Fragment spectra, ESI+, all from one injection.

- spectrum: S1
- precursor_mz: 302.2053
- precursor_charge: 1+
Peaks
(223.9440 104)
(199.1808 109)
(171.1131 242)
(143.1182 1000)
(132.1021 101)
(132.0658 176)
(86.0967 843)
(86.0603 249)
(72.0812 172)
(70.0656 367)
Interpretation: Unassigned. It comes off at 0.7 min.

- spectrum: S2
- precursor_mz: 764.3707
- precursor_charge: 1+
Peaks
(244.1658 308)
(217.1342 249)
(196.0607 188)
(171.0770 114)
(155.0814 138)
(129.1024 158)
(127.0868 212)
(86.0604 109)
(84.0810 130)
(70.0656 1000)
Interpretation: Not annotated. It comes off at 0.7 min.

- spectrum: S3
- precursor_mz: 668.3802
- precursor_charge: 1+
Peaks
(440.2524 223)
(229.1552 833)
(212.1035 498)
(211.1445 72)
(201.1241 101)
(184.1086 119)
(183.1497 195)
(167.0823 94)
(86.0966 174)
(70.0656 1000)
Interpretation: Not annotated. It comes off at 4.6 min.

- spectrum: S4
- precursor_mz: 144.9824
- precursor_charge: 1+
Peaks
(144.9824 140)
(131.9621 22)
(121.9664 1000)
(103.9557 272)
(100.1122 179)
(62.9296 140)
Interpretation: Reads as inorganic or metal-containing ion. It comes off at 11.9 min.

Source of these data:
Species: Alistipes finegoldii
Mass spectrometer: Q Exactive
Setting: anaerobic culture
Method: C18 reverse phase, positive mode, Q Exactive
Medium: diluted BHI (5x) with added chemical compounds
Time: 48 h
Extract: methanol-water (1:1)
Title: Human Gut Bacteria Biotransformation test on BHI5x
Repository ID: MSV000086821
